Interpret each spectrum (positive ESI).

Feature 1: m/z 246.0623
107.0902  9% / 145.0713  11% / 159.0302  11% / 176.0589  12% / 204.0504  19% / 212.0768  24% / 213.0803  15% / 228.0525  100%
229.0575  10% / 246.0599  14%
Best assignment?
Mass differences fit H2O to 228.0525, C2H2O to 204.0504. Candidate ion formulas, none certain: C9H12NO7+ (39% of fragment height). If right, neutral C9H11NO7, [M+H]+. Assuming C9H12NO7+: fragment formulas: 228.0525 C9H10NO6+, 204.0504 C7H10NO6+, 159.0302 C6H7O5+. Elutes at 4.5 min.

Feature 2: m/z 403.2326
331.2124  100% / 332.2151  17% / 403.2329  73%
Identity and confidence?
Likely formula C18H36O8 ([M+Na]+, ion C18H36NaO8+). Elutes at 4.5 min.
Ranked candidates for C18H36O8 [M+Na]+: 0.30 CC(O)COC(C)COC(C)COC(C)COC(C)COCCC(=O)O; 0.12 CCC(C)COCCOCCOCCOCCOCCOCCC(=O)O; 0.03 CC(O)COC(C)COC(C)COC(C)COC(C)COC(C)C(=O)O (in silico); 0.55 other

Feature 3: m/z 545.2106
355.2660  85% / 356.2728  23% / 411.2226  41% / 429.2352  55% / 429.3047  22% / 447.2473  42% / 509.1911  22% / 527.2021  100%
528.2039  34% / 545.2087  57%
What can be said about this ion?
Mass differences fit H2O to 527.2021, 2 H2O to 509.1911. Elutes at 4.8 min.

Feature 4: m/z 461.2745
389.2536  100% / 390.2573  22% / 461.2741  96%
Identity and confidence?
Likely formula C21H42O9 ([M+Na]+, ion C21H42NaO9+). Elutes at 4.8 min.
Ranked candidates for C21H42O9 [M+Na]+: 0.24 CC(O)COC(C)COC(C)COC(C)COC(C)COC(C)COCCC(=O)O; 0.11 CC(O)COC(C)COC(C)COC(C)COC(C)COC(C)COC(C)C(=O)O (in silico); 0.65 other

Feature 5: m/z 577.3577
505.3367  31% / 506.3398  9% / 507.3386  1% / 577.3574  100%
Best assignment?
Likely formula C27H54O11 ([M+Na]+, ion C27H54NaO11+). This ion alone may not settle the call. Elutes at 5.5 min.

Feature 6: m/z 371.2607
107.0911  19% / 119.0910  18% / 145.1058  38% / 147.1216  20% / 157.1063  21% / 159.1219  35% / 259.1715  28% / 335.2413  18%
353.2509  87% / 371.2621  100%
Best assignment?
Ion formula C24H35O3+; adduct and structure open. Much of the strong signal is not assigned to this ion. Elutes at 4.7 min.

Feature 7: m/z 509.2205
120.0867  7% / 184.0767  9% / 355.2665  45% / 356.2694  23% / 373.2750  10% = C22H38NaO3+ (C2O5S lost) / 411.2538  70% = C24H36NaO4+ (H2O4S lost) / 412.2574  23% / 413.2685  100% = C24H38NaO4+ (O4S lost)
414.2706  19% / 429.2618  23% = C24H38NaO5+ (SO3 lost)
Annotation?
Ion formula probably C24H38NaO8S+. Likely class: Steroids and steroid derivatives. Elutes at 4.8 min.
Ranked candidates for C24H38O8S [M+Na]+: 0.35 CC(CCC(=O)O)C1CCC2C3C(OS(=O)(=O)O)CC4CC(=O)CCC4(C)C3CC(O)C12C; 0.65 other

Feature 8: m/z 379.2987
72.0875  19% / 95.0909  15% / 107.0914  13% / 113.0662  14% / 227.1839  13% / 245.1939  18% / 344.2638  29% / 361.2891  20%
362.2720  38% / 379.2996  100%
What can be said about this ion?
Ion formula probably C22H39N2O3+. A better scan would help confirm this. Elutes at 5.0 min.

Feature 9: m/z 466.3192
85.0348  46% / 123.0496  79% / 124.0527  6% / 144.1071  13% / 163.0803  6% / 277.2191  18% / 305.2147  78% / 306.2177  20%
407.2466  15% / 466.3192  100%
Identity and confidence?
Ion formula C26H44NO6+; adduct and structure open. Elutes at 5.3 min.

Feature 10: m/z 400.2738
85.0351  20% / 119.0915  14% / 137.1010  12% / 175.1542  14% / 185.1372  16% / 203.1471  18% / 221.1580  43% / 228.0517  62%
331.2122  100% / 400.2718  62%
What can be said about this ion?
Ion formula C21H38NO6+; adduct and structure open. Much of the strong signal is not assigned to this ion. Elutes at 4.7 min.

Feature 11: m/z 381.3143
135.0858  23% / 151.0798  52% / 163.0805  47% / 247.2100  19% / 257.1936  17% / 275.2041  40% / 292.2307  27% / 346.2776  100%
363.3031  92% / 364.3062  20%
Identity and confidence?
Ion formula probably C22H41N2O3+. A better scan would help confirm this. Much of the strong signal is not assigned to this ion. Elutes at 5.3 min.

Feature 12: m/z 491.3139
84.0873  28% / 130.0918  39% / 183.1904  33% / 255.1743  85% / 327.1985  31% = C21H27O3+ (C6H16N2O3 lost) / 404.2317  24% / 405.2397  28% = C22H33N2O5+ (C5H10O lost) / 473.3051  100% = C27H41N2O5+ (H2O lost)
474.3055  38% / 491.3148  26% = C27H43N2O6+ precursor
Annotation?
Likely formula C27H42N2O6 ([M+H]+, ion C27H43N2O6+). A better scan would help confirm this. Elutes at 5.1 min.

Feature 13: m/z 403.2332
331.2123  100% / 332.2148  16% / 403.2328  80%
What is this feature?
Likely formula C18H36O8 ([M+Na]+, ion C18H36NaO8+). Elutes at 4.4 min.
Ranked candidates for C18H36O8 [M+Na]+: 0.30 CC(O)COC(C)COC(C)COC(C)COC(C)COCCC(=O)O; 0.12 CCC(C)COCCOCCOCCOCCOCCOCCC(=O)O; 0.03 CC(O)COC(C)COC(C)COC(C)COC(C)COC(C)C(=O)O (in silico); 0.55 other

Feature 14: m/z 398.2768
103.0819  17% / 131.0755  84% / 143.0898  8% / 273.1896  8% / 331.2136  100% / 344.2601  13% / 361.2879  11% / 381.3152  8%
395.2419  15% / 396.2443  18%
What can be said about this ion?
Ion formula probably C18H40NO8+. This ion alone may not settle the call. Elutes at 4.5 min.

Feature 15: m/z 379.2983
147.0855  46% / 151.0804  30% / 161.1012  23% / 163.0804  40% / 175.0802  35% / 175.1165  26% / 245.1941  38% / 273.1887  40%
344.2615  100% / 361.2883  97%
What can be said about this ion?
Ion formula probably C22H39N2O3+. A better scan would help confirm this. Much of the strong signal is not assigned to this ion. Elutes at 5.1 min.

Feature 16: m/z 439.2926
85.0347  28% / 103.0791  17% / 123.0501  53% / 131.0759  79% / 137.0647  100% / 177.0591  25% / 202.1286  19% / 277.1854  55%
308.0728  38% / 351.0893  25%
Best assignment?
Ion formula probably C21H43O9+. This ion alone may not settle the call. Elutes at 4.9 min.

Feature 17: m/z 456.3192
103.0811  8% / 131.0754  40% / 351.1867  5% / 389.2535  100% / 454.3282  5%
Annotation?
Likely formula C21H42O9 ([M+NH4]+, ion C21H46NO9+). A better scan would help confirm this. Elutes at 4.9 min.

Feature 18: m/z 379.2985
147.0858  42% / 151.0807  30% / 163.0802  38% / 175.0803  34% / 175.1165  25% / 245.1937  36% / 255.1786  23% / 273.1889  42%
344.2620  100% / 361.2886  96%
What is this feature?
Ion formula probably C22H39N2O3+. A better scan would help confirm this. Much of the strong signal is not assigned to this ion. Elutes at 5.1 min.

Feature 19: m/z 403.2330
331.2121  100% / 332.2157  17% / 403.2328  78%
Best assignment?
Likely formula C18H36O8 ([M+Na]+, ion C18H36NaO8+). Elutes at 4.5 min.
Ranked candidates for C18H36O8 [M+Na]+: 0.30 CC(O)COC(C)COC(C)COC(C)COC(C)COCCC(=O)O; 0.12 CCC(C)COCCOCCOCCOCCOCCOCCC(=O)O; 0.03 CC(O)COC(C)COC(C)COC(C)COC(C)COC(C)C(=O)O (in silico); 0.55 other

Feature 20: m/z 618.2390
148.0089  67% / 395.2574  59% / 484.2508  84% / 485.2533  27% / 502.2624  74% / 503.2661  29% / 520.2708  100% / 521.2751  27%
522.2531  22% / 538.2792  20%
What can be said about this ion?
Ion formula C26H45NNaO10S2+; adduct and structure open. Elutes at 4.3 min.

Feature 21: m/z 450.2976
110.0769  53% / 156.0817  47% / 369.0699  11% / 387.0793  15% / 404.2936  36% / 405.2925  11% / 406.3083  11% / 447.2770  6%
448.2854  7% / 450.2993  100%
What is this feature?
Likely formula C24H39N3O5 ([M+H]+, ion C24H40N3O5+). Elutes at 4.5 min.

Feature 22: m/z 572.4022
103.0810  11% / 117.0970  7% / 131.0752  100% / 132.0785  7% / 175.1375  8% / 189.1154  10% / 505.3381  33% = C26H49O9+ (CH9NO2 lost)
Identity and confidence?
Ion formula C27H58NO11+; adduct and structure open. A better scan would help confirm this. Elutes at 5.5 min.

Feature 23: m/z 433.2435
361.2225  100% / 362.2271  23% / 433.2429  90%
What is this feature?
Likely formula C19H38O9 ([M+Na]+, ion C19H38NaO9+). Elutes at 4.3 min.
Ranked candidates for C19H38O9 [M+Na]+: 0.23 CCCCOCCOCCOCCOCCOCCOCCOCCC(=O)O; 0.77 other

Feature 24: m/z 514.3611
103.0812  11% / 117.0967  6% / 131.0751  77% / 132.0796  6% / 175.1367  5% / 189.1181  5% / 447.2960  100% = C23H43O8+ (CH9NO2 lost) / 512.2749  5%
What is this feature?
Ion formula probably C24H52NO10+. Elutes at 5.2 min.

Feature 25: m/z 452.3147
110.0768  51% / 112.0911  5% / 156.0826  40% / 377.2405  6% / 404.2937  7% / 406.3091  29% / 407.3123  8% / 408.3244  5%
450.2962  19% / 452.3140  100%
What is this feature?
Ion formula probably C24H42N3O5+. Elutes at 4.6 min.

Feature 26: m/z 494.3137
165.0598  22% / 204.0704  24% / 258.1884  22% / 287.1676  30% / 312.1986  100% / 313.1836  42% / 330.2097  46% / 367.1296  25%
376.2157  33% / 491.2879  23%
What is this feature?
Ion formula probably C27H44NO7+. This spectrum alone may not be enough to confirm it. Elutes at 4.8 min.

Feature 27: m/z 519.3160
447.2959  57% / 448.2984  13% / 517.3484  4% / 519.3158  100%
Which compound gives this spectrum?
Likely formula C24H48O10 ([M+Na]+, ion C24H48NaO10+). This ion alone may not settle the call. Elutes at 5.2 min.

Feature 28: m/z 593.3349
343.1686  100% / 344.1755  97% / 345.1790  21% / 466.2362  5% / 467.2429  5% = C28H35O6+ (C5H10N4 lost) / 468.2517  24% = C26H34N3O5+ (C7H11NO lost) / 469.2579  20% = C28H37O6+ (C5H8N4 lost) / 470.2624  6%
591.3199  11% / 593.3354  41% = C33H45N4O6+ precursor
Annotation?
Likely formula C33H44N4O6 ([M+H]+, ion C33H45N4O6+). Elutes at 4.4 min.
Ranked candidates for C33H44N4O6 [M+H]+: 0.12 CCC1=C(C)C(=O)NC1CC1=NC(=Cc2[nH]c(CC3NC(=O)C(CC)C3C)c(C)c2CCC(=O)O)C(CCC(=O)O)=C1C (in silico); 0.04 CCC=C(C)C(Cc1[nH]c(C=C2N=C(CC3NC(=O)C(C)=C3CC)C(C)=C2CCC(=O)O)c(CCC(=O)O)c1C)NC=O; 0.84 other

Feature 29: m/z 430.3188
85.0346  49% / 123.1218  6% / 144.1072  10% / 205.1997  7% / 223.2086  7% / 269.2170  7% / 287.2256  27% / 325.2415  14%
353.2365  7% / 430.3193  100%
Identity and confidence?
Ion formula probably C23H44NO6+. A better scan would help confirm this. Elutes at 5.4 min.

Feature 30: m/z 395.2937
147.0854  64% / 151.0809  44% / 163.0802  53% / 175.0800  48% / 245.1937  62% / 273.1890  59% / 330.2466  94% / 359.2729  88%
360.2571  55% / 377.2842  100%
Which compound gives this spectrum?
Ion formula probably C22H39N2O4+. A better scan would help confirm this. Much of the strong signal is not assigned to this ion. Elutes at 5.0 min.

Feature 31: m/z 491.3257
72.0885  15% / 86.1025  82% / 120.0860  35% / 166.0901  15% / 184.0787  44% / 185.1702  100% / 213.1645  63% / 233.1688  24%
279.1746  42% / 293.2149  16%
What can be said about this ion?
Likely formula C26H42N4O5 ([M+H]+, ion C26H43N4O5+). Elutes at 4.3 min.

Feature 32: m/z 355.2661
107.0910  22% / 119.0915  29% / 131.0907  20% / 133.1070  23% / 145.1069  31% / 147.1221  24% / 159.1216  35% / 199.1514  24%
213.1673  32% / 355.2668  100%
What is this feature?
Ion formula C24H35O2+; adduct and structure open. Much of the strong signal is not assigned to this ion. Elutes at 4.8 min.

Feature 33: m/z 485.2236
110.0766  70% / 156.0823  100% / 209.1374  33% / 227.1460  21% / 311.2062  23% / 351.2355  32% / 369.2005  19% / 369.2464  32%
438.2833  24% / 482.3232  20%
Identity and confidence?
Ion formula C24H37O8S+; adduct and structure open. A better scan would help confirm this. Elutes at 4.6 min.

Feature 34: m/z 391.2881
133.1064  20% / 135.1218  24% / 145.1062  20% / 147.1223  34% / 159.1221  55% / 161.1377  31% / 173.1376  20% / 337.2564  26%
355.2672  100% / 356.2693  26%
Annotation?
Ion formula probably C24H39O4+. A better scan would help confirm this. Much of the strong signal is not assigned to this ion. Elutes at 5.0 min.

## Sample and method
Organism or sample type: Mus musculus
Mass spectrometer: impact
Run details: time: day 28 post-infection; method: LC-MS C18 positive ESI, maXis Impact; extract: 50% methanol; material: feces; health: Chagas disease (infected); infection phase: post; treatment: Trypanosoma cruzi infection (CL+Luc); latitude and longitude as deposited: 32.84 N, 117.26 W
